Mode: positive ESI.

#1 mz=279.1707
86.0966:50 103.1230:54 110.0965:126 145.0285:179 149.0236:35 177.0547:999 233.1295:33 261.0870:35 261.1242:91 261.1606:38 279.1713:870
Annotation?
[M+H]+ of C15H22N2O3; best candidate, uncertain: Feruloylcadaverine, COc1cc(C=CC(=O)NCCCCCN)ccc1O. Likely class: Cinnamic acids and derivatives. Confidence 0.63. Retention time: 196 s.
Possible structures for C15H22N2O3 [M+H]+ (probability): Feruloylcadaverine, COc1cc(C=CC(=O)NCCCCCN)ccc1O: 0.63; something else: 0.37
Peaks: m/z 279.1713 precursor; m/z 177.0547 C10H9O3+; m/z 145.0285 C9H5O2+; m/z 110.0965 C7H12N+; m/z 103.1230 C5H15N2+; m/z 86.0966 C5H12N+

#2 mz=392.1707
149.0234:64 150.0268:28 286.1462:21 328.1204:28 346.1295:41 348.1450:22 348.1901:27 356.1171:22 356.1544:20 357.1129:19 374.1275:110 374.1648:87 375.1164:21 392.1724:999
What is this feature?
Neutral losses: C2H6O to 346.1295. Retention time: 172 s.

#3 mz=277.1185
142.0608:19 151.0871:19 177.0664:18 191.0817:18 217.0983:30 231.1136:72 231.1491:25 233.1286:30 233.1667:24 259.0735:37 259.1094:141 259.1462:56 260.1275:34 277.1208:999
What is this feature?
Neutral losses: CO2 to 233.1286, CH2O2 to 231.1136, C2H4O2 to 217.0983. By mass alone: 151.0871 C8H11N2O+, 142.0608 C5H8N3O2+. Retention time: 177 s.

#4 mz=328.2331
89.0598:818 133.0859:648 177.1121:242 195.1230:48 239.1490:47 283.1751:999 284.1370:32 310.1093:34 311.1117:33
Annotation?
[M+NH4]+ of C14H30O7; best candidate, uncertain: CCOCCOCCOCCOCCOCCOCCO. Likely class: Organooxygen compounds. Confidence 0.62. Retention time: 174 s.
Possible structures for C14H30O7 [M+NH4]+ (probability): CCOCCOCCOCCOCCOCCOCCO: 0.62; something else: 0.38
Peaks: m/z 283.1751 C12H27O7+ (C2H7N lost); m/z 239.1490 C10H23O6+ (C4H11NO lost); m/z 195.1230 C8H19O5+; m/z 177.1121 C8H17O4+; m/z 133.0859 C6H13O3+; m/z 89.0598 C4H9O2+

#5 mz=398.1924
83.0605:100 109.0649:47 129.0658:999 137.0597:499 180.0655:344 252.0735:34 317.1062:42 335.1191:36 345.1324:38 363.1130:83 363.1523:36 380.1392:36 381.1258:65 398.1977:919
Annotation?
Formula candidates: C18H28N3O7+, score 0.83. The first would be C18H27N3O7 as [M+H]+. If C18H28N3O7+: fragments: 180.0655 C9H10NO3+, 137.0597 C8H9O2+, 129.0658 C5H9N2O2+, 109.0649 C7H9O+, 83.0605 C4H7N2+. Retention time: 165 s.

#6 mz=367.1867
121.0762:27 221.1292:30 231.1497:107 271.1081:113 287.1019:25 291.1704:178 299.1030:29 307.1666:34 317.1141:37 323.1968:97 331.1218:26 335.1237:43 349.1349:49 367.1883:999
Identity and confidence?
Formula candidates: C18H27N2O6+, score 0.83. The first would be C18H26N2O6 as [M+H]+. If C18H27N2O6+: peaks explained: 323.1968 C17H27N2O4+, 291.1704 C16H23N2O3+, 287.1019 C15H15N2O4+, 271.1081 C15H15N2O3+, 231.1497 C14H19N2O+, 221.1292 C12H17N2O2+, 121.0762 C7H9N2+. Neutral losses: CO2 to 323.1968, C6H10O4 to 221.1292. Retention time: 204 s.

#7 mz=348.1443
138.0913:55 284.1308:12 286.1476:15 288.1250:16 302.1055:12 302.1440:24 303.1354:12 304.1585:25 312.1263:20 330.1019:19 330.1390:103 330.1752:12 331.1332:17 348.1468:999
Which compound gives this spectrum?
By mass alone: 138.0913 C8H12NO+. Retention time: 174 s.

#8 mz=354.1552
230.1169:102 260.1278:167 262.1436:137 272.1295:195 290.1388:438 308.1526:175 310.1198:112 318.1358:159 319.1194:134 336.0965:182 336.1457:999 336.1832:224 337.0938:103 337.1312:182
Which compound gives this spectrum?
Tentative composition C17H24NO7+. A better scan would help confirm this. Retention time: 193 s.

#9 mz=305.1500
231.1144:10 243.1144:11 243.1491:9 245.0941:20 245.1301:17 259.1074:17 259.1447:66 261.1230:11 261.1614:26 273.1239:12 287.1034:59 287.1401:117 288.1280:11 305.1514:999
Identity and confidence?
Neutral losses: H2O to 287.1401, CH4O to 273.1239, CH2O2 to 259.1447, C2H6O to 259.1074. Retention time: 204 s.

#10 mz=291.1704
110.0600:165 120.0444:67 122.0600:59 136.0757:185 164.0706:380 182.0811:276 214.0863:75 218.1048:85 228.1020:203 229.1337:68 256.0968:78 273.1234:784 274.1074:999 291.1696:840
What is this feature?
By mass alone: 136.0757 C8H10NO+, 122.0600 C7H8NO+, 110.0600 C6H8NO+. Retention time: 189 s.

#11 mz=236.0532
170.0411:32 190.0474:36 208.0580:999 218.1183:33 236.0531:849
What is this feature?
Formula candidates: C9H11NNaO5+, score 0.26. Neutral losses: CO to 208.0580. Retention time: 187 s.

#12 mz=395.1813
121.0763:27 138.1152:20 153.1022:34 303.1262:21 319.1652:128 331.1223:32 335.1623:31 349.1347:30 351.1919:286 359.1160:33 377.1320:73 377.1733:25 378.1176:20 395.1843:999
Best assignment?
Formula candidates: C19H27N2O7+, score 0.50. The first would be C19H26N2O7 as [M+H]+. If C19H27N2O7+: assigned ions: 351.1919 C18H27N2O5+, 319.1652 C17H23N2O4+, 153.1022 C8H13N2O+, 121.0763 C7H9N2+. Neutral losses: CO2 to 351.1919. Retention time: 159 s.

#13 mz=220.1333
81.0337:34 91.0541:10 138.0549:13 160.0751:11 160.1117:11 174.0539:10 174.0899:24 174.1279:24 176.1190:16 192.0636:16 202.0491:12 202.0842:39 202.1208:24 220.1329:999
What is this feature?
Ion formula C13H18NO2+; adduct and structure open. Confidence 0.90. Retention time: 171 s.
Peaks: m/z 220.1329 precursor; m/z 176.1190 C12H16O+•; m/z 174.1279 C12H16N+ (CH2O2 lost); m/z 160.1117 C11H14N+ (C2H4O2 lost); m/z 160.0751 C10H10NO+ (C3H8O lost); m/z 138.0549 C7H8NO2+ (C6H10 lost); m/z 91.0541 C7H7+; m/z 81.0337 C5H5O+

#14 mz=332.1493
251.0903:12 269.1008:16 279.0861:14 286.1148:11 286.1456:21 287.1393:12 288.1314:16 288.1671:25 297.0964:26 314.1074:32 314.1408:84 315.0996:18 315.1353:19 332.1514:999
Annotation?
No confident match or formula. Retention time: 173 s.

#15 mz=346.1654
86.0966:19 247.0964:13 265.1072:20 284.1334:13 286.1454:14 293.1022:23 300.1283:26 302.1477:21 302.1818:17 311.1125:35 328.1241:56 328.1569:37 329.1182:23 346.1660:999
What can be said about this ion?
By mass alone: 86.0966 C5H12N+. Retention time: 184 s.

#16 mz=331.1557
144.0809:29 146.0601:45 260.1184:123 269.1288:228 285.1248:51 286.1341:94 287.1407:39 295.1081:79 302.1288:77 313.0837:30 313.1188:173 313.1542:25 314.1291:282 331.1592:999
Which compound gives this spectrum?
Neutral losses: NH3 to 314.1291, CH3NO to 286.1341. By mass alone: 144.0809 C10H10N+. Retention time: 183 s.

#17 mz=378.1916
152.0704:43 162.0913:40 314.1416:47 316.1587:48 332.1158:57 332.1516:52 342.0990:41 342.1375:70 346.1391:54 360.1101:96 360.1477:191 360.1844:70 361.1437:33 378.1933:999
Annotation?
By mass alone: 152.0704 C8H10NO2+. Retention time: 189 s.

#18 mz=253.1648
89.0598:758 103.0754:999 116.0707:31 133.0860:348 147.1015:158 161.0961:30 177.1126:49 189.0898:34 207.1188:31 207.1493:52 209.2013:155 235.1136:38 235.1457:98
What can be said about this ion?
Formula candidates: C11H25O6+, score 0.71. The first would be C11H24O6 as [M+H]+. If C11H25O6+: assigned ions: 177.1126 C8H17O4+, 147.1015 C7H15O3+, 133.0860 C6H13O3+, 103.0754 C5H11O2+, 89.0598 C4H9O2+. Retention time: 198 s.

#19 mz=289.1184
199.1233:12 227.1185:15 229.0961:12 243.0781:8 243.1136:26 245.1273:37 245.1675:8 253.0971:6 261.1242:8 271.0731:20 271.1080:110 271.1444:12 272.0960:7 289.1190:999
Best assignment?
[M+H]+ of C15H16N2O4; a weak lead is Apaziquone, Cn1c(C=CCO)c(CO)c2c1C(=O)C=C(N1CC1)C2=O or something close to it. Confidence 0.50. Retention time: 173 s.
Possible structures for C15H16N2O4 [M+H]+ (probability): Apaziquone, Cn1c(C=CCO)c(CO)c2c1C(=O)C=C(N1CC1)C2=O: 0.27; CC1=NC(=Cc2[nH]c(C)c(C(=O)O)c2C)C(C)=C1C(=O)O: 0.04; something else: 0.69
Peaks: m/z 289.1190 precursor; m/z 271.1080 C15H15N2O3+ (H2O lost); m/z 261.1242 C14H17N2O3+ (CO lost); m/z 253.0971 C15H13N2O2+ (2 H2O lost); m/z 243.1136 C14H15N2O2+ (CH2O2 lost); m/z 227.1185 C14H15N2O+ (CH2O3 lost); m/z 199.1233 C13H15N2+ (C2H2O4 lost)

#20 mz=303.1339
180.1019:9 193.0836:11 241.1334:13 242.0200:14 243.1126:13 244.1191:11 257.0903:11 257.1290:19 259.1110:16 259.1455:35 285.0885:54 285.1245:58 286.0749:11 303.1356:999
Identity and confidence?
Ion formula C16H19N2O4+; adduct and structure open. A better scan would help confirm this. Retention time: 164 s.

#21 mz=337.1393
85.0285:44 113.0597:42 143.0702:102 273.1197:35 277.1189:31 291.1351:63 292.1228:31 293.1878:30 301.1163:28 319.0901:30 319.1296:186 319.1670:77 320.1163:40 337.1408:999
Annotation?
Likely formula C16H20N2O6 ([M+H]+, ion C16H21N2O6+). Confidence 0.80. Retention time: 162 s.
Peaks: m/z 337.1408 precursor; m/z 319.1296 C16H19N2O5+ (H2O lost); m/z 277.1189 C14H17N2O4+ (C2H4O2 lost); m/z 273.1197 C12H19NO6+•; m/z 143.0702 C7H11O3+; m/z 113.0597 C6H9O2+; m/z 85.0285 C4H5O2+

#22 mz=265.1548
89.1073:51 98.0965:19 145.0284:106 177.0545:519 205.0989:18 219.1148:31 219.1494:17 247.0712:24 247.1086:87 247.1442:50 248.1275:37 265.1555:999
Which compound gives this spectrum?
[M+H]+ of C14H20N2O3, probably Feruloylputrescine, COc1cc(C=CC(=O)NCCCCN)ccc1O. Likely class: Cinnamic acids and derivatives. Confidence 0.74. Retention time: 169 s.
Possible structures for C14H20N2O3 [M+H]+ (probability): Feruloylputrescine, COc1cc(C=CC(=O)NCCCCN)ccc1O: 0.74; COc1ccc(C=CC(=O)NCCCCN)cc1O: 0.03; something else: 0.23
Peaks: m/z 265.1555 precursor; m/z 248.1275 C14H18NO3+ (NH3 lost); m/z 247.1442 C14H19N2O2+ (H2O lost); m/z 177.0545 C10H9O3+ feruloyl acylium; m/z 145.0284 C9H5O2+; m/z 89.1073 C4H13N2+ (*NCCCCN)

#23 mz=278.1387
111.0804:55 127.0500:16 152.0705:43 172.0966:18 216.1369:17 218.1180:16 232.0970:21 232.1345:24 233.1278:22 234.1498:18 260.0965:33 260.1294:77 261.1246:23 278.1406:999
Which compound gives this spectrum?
Neutral losses: CO2 to 234.1498, C2H6O to 232.0970, C2H4O2 to 218.1180. By mass alone: 172.0966 C8H14NO3+, 152.0705 C8H10NO2+, 127.0500 C5H7N2O2+, 111.0804 C7H11O+. Retention time: 166 s.

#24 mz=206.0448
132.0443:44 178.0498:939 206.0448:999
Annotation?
[M+H]+ of C10H7NO4; best candidate, uncertain: xanthurenic acid, O=C(O)c1cc(O)c2cccc(O)c2n1. Confidence 0.58. Retention time: 160 s.
Possible structures for C10H7NO4 [M+H]+ (probability): xanthurenic acid, O=C(O)c1cc(O)c2cccc(O)c2n1: 0.58; 6-hydroxykynurenic acid, O=C(O)c1cc(=O)c2cc(O)ccc2[nH]1: 0.05; something else: 0.37
Peaks: m/z 206.0448 precursor; m/z 178.0498 C9H8NO3+ (CO lost); m/z 132.0443 C8H6NO+ (C2H2O3 lost)

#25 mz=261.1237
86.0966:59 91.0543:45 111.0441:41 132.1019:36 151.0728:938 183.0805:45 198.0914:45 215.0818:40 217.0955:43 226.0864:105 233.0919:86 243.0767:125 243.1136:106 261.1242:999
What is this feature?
Ion formula C14H17N2O3+; adduct and structure open. A better scan would help confirm this. Retention time: 157 s.

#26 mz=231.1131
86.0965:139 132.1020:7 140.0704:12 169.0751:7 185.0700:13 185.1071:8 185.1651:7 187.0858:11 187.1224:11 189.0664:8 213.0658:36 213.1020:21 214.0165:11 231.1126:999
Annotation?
Tentative composition C13H15N2O2+. Retention time: 158 s.

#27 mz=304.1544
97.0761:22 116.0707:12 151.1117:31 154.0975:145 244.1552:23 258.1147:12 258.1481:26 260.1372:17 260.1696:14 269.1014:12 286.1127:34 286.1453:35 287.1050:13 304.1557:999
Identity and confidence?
Neutral losses: CH2O2 to 258.1481. By mass alone: 154.0975 C7H12N3O+, 151.1117 C10H15O+, 116.0707 C5H10NO2+, 97.0761 C5H9N2+. Retention time: 166 s.

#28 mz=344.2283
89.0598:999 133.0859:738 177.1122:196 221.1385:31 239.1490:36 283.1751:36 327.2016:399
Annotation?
[M+NH4]+ of C14H30O8, probably heptaethylene glycol, OCCOCCOCCOCCOCCOCCOCCO. Confidence 0.80. Retention time: 199 s.
Possible structures for C14H30O8 [M+NH4]+ (probability): heptaethylene glycol, OCCOCCOCCOCCOCCOCCOCCO: 0.80; something else: 0.20
Peaks: m/z 327.2016 C14H31O8+ (NH3 lost); m/z 177.1122 C8H17O4+ (*CCOCCOCCOCCO); m/z 133.0859 C6H13O3+ (*CCOCCOCCO); m/z 89.0598 C4H9O2+ (*CCOCCO)

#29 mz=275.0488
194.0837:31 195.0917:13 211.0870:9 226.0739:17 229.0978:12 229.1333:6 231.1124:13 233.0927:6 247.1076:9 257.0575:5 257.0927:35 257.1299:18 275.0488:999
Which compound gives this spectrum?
Ion formula C13H11N2O3S+; adduct and structure open. Retention time: 178 s.

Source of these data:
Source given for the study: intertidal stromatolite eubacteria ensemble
Acquired on: Q Exactive
Preparation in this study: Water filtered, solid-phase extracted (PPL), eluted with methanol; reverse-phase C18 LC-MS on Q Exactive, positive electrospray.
This injection: material: pool water (dissolved organic matter); method: C18 reverse phase, positive ESI, Q Exactive; site: S1; setting: stromatolite barrage pool
Project: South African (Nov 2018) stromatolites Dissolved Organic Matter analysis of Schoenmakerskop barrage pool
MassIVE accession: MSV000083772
